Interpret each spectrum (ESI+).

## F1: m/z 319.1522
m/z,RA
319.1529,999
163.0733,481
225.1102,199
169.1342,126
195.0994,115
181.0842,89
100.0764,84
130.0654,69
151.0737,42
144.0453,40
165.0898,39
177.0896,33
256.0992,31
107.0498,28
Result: Low-mass fragments fit 169.1342 C9H17N2O+, 130.0654 C9H8N+, 107.0498 C7H7O+, 100.0764 C5H10NO+. Ranked ion formulas (unconfirmed): C14H19N6O3+ (94% of fragment height). Eluted at 4.2 min.

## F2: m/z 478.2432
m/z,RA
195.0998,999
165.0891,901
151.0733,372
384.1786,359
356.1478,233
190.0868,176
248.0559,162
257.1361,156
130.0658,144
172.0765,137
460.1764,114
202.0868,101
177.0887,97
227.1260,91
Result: Low-mass fragments fit 130.0658 C9H8N+. Eluted at 4.2 min.

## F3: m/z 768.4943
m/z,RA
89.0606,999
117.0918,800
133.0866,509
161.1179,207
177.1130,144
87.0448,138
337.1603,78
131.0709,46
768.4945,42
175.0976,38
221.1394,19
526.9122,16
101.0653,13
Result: Low-mass fragments fit 161.1179 C8H17O3+, 133.0866 C6H13O3+, 117.0918 C6H13O2+, 89.0606 C4H9O2+, 87.0448 C4H7O2+. Possible markers: 133.0866 (polyethylene glycol unit), 89.0606 (polyethylene glycol unit). Eluted at 4.2 min.

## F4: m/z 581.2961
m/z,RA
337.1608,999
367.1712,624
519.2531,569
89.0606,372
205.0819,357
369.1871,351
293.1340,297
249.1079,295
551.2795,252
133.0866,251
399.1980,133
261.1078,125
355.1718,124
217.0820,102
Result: Low-mass fragments fit 133.0866 C6H13O3+, 89.0606 C4H9O2+. Possible markers: 133.0866 (polyethylene glycol unit), 89.0606 (polyethylene glycol unit). Eluted at 4.2 min.

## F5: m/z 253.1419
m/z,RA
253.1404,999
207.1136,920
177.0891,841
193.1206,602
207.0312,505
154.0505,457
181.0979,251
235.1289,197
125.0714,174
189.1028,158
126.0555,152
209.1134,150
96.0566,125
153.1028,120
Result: Precursor loses C2H4O2 to 193.1206. Eluted at 4.2 min.

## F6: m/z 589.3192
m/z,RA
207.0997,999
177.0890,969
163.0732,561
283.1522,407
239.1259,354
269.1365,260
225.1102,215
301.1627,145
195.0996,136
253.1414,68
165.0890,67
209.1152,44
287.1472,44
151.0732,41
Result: Ranked ion formulas (unconfirmed): C31H50NaO7S+ (96% of fragment height). Eluted at 4.2 min.

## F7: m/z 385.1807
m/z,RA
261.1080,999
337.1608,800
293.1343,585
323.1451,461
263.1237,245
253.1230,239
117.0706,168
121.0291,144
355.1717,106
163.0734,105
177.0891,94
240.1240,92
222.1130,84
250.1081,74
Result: Precursor loses CH2O to 355.1717. Fragments: 337.1608 C12H22N6NaO4+, 323.1451 C11H20N6NaO4+, 293.1343 C10H18N6NaO3+. Ion formula probably C13H26N6NaO6+. (p = 0.51). Eluted at 4.2 min.

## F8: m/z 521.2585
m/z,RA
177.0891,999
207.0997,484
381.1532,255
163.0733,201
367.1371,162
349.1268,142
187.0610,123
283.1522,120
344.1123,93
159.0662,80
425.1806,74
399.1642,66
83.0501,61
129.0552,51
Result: Low-mass fragments fit 159.0662 C7H11O4+, 129.0552 C6H9O3+, 83.0501 C5H7O+. Eluted at 4.3 min.

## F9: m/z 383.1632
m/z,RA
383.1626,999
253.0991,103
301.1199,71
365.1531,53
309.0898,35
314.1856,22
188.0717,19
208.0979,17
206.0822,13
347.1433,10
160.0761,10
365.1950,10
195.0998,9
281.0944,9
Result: Precursor loses H2O to 365.1531. Eluted at 4.3 min.

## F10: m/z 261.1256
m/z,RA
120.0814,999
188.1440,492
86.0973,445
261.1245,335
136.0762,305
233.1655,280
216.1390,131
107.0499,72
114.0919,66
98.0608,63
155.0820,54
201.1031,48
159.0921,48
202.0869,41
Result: Main product ions: 136.0762 C8H10NO+, 120.0814 C8H10N+, 107.0499 C7H7O+, 86.0973 C5H12N+. [M+H]+ of C14H16N2O3; a weak lead is cyclo(tyrosyl-prolyl), O=C1NC(Cc2ccc(O)cc2)C(=O)N2CCCC12 or something close to it. (p = 0.66). Eluted at 4.3 min.
Candidates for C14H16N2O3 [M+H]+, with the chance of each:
cyclo(tyrosyl-prolyl), O=C1NC(Cc2ccc(O)cc2)C(=O)N2CCCC12: 0.66
cyclo(-L-Phe-D-6-Hyp), O=C1C(Cc2ccccc2)N=C(O)C2(O)CCCN12: 0.17
cyclo(Phe-4-Hyp), O=C1C(Cc2ccccc2)N=C(O)C2CC(O)CN12: 0.05
O=C1NC2CCCN(C2=O)C1Cc1ccc(O)cc1: 0.04
3S-hydroxylcyclo(S-Pro-S-Phe), O=C1NC(Cc2ccccc2)C(=O)N2C(O)CCC12: 0.04
none of these: 0.04

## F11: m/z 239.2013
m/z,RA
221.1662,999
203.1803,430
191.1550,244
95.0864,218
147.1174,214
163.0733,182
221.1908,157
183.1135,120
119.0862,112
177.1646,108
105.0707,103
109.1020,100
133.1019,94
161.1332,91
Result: Precursor loses H2O to 221.1908, 2 H2O to 203.1803. Assigned ions: 221.1908 C15H25O+, 203.1803 C15H23+, 119.0862 C9H11+, 95.0864 C7H11+. Ion formula C15H27O2+; adduct and structure open. Eluted at 4.3 min.

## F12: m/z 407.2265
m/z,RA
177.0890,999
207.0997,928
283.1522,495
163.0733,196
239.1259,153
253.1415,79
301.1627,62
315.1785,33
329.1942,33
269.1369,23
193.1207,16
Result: Fragment formulas: 301.1627 C11H21N6O4+, 283.1522 C10H23N2O7+, 253.1415 C9H21N2O6+, 239.1259 C8H19N2O6+, 177.0890 C7H9N6+, 163.0733 C6H7N6+. Ion C15H31N6O7+, likely [M+H]+ of C15H30N6O7; structure open. (p = 0.75). Eluted at 4.4 min.
Candidates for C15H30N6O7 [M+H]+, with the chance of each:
COCOCN(COC)c1nc(N(CO)COC)nc(N(COC)COC)n1: 0.49
none of these: 0.51

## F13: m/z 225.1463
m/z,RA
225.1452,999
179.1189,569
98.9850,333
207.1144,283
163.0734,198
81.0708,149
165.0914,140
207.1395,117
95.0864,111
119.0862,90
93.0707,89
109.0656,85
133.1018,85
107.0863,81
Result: Unassigned. Eluted at 4.4 min.

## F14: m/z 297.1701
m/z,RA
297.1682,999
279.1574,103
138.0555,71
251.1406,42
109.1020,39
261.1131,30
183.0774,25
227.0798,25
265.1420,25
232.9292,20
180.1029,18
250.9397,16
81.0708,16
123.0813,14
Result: Low-mass fragments fit 123.0813 C8H11O+, 109.1020 C8H13+, 81.0708 C6H9+. Eluted at 4.4 min.

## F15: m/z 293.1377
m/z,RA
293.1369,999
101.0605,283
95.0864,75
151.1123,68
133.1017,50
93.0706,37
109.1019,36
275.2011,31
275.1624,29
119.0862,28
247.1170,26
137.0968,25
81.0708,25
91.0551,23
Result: Ion formula probably C14H22NaO5+. Another ion of the same compound would help confirm this. (p = 0.71). Eluted at 4.4 min.

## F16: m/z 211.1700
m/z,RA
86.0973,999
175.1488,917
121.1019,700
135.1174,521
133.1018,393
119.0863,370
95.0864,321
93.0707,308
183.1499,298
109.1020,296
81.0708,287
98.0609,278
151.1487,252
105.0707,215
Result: Precursor loses 2 H2O to 175.1488, C2H4O2 to 151.1487. Low-mass fragments fit 135.1174 C10H15+, 121.1019 C9H13+, 109.1020 C8H13+, 95.0864 C7H11+, 93.0707 C7H9+. Eluted at 4.5 min.

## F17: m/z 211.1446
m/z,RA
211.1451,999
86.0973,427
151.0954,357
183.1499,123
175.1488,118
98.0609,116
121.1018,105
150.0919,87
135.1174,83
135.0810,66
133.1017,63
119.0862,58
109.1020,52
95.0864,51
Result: Precursor loses CO to 183.1499. Fragments: 183.1499 C10H19N2O+, 150.0919 C9H12NO+, 135.1174 C10H15+, 121.1018 C9H13+, 98.0609 C5H8NO+, 86.0973 C5H12N+. Ion formula probably C11H19N2O2+. (p = 0.71). Eluted at 4.5 min.

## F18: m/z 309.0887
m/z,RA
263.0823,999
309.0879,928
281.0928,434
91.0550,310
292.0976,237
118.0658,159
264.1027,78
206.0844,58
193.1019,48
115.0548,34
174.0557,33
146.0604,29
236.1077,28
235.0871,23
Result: Precursor loses CH2O2 to 263.0823. Assigned ions: 281.0928 C16H13N2O3+, 263.0823 C16H11N2O2+, 91.0550 C7H7+. [M+H]+ of C17H12N2O4, probably Flazin, O=C(O)c1cc2c([nH]c3ccccc32)c(-c2ccc(CO)o2)n1. (p = 0.73). Eluted at 4.6 min.
Candidates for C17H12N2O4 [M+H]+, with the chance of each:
Flazin, O=C(O)c1cc2c([nH]c3ccccc32)c(-c2ccc(CO)o2)n1: 0.73
none of these: 0.27

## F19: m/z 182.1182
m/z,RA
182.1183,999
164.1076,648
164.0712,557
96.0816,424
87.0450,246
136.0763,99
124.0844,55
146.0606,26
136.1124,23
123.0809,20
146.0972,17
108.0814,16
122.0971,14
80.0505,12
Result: Precursor loses H2O to 164.1076, C2H6O to 136.0763. Peaks explained: 164.1076 C10H14NO+, 136.0763 C8H10NO+, 96.0816 C6H10N+, 87.0450 C4H7O2+. [M+H]+ of C10H15NO2; best candidate, uncertain: 4-(2,5-dimethylpyrrol-1-yl)butanoic acid, Cc1ccc(C)n1CCCC(=O)O. (p = 0.67). Eluted at 4.6 min.
Candidates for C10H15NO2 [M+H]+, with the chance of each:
4-(2,5-dimethylpyrrol-1-yl)butanoic acid, Cc1ccc(C)n1CCCC(=O)O: 0.67
none of these: 0.33

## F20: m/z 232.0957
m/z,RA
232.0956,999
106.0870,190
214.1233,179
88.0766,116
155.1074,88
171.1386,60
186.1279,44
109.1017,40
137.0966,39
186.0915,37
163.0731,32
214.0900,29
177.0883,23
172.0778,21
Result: Precursor loses CH2O2 to 186.0915. Fragment formulas: 163.0731 C8H12NaO2+, 155.1074 C9H15O2+, 137.0966 C9H13O+, 109.1017 C8H13+, 106.0870 C4H12NO2+, 88.0766 C4H10NO+. Ion formula probably C11H15NNaO3+. (p = 0.69). Eluted at 4.6 min.
Candidates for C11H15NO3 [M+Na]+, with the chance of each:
Propoxur, CNC(=O)Oc1ccccc1OC(C)C: 0.25
p-Lactophenetide, CCOc1ccc(NC(=O)C(C)O)cc1: 0.06
none of these: 0.69

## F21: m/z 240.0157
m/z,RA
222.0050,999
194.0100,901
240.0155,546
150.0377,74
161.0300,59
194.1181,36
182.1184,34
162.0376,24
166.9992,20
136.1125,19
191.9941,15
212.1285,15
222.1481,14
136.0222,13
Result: Precursor loses H2O to 222.0050, CH2O2 to 194.0100. Peaks explained: 222.0050 C10H8NOS2+, 194.0100 C9H8NS2+, 150.0377 C8H8NS+. [M+H]+ of C10H9NO2S2; best candidate, uncertain: 2-(1,3-benzothiazol-2-ylsulfanyl)propanoic acid, CC(Sc1nc2ccccc2s1)C(=O)O. (p = 0.53). Eluted at 4.6 min.
Candidates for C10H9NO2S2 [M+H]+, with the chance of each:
2-(1,3-benzothiazol-2-ylsulfanyl)propanoic acid, CC(Sc1nc2ccccc2s1)C(=O)O: 0.53
none of these: 0.47

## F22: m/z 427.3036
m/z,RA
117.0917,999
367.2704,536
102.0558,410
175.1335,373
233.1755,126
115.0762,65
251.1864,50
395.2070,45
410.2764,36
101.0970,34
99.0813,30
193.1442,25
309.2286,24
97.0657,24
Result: Low-mass fragments fit 117.0917 C6H13O2+, 115.0762 C6H11O2+, 102.0558 C4H8NO2+. Ranked ion formulas (unconfirmed): C19H43N2O8+ (88% of fragment height). Eluted at 4.6 min.

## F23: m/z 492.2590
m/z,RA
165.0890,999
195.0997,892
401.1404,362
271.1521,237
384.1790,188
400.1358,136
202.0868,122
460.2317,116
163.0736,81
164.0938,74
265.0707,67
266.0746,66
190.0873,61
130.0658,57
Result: Low-mass fragments fit 164.0938 C7H10N5+, 130.0658 C9H8N+. Eluted at 4.7 min.

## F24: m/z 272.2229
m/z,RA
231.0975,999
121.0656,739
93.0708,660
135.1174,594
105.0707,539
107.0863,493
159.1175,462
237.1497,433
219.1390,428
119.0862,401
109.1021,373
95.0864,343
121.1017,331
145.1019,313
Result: Assigned ions: 159.1175 C12H15+, 135.1174 C10H15+, 121.0656 C8H9O+, 107.0863 C8H11+, 105.0707 C8H9+, 93.0708 C7H9+. Ion C15H30NO3+, likely [M+NH4]+ of C15H26O3; structure open. (p = 0.95). Eluted at 4.7 min.

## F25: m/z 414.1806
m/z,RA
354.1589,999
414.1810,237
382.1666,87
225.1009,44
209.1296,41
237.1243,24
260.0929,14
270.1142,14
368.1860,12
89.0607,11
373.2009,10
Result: Precursor loses C2H4O2 to 354.1589. Fragment formulas: 354.1589 C21H21N3NaO+, 225.1009 C12H14N2NaO+, 209.1296 C11H17N2O2+. Ion formula probably C23H25N3NaO3+. (p = 0.52). Eluted at 4.8 min.

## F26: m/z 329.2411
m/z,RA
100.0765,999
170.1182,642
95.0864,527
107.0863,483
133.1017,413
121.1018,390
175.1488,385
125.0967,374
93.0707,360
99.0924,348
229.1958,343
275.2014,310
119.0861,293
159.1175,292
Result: Low-mass fragments fit 125.0967 C8H13O+, 121.1018 C9H13+, 107.0863 C8H11+, 100.0765 C5H10NO+, 95.0864 C7H11+. Eluted at 4.8 min.

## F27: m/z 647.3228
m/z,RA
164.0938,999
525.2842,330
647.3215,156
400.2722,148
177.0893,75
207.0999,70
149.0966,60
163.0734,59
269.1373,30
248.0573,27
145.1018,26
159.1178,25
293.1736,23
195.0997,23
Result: Low-mass fragments fit 164.0938 C7H10N5+, 149.0966 C10H13O+. Eluted at 4.8 min.

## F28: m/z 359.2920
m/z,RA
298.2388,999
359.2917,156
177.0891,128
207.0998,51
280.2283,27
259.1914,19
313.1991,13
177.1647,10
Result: Ranked ion formulas (unconfirmed): C19H39N2O4+ (67% of fragment height). The first would be C19H38N2O4 as [M+H]+. Eluted at 4.8 min.

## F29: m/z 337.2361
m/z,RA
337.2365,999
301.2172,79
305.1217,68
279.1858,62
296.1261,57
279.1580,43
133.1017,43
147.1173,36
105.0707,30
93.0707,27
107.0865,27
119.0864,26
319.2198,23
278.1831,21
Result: Ion formula probably C18H34NaO4+. This spectrum alone may not be enough to confirm it. (p = 0.58). Eluted at 4.8 min.

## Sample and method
Sample origin: Epicoccum nigrum
MS platform: Q Exactive
Preparation in this study: Crude extracts of 1 L cultures grown for 1 week; analysed on a Q Exactive mass spectrometer.
This injection: material: crude extract of culture; setting: dark; time: 1 week; strain: cf0051
Study: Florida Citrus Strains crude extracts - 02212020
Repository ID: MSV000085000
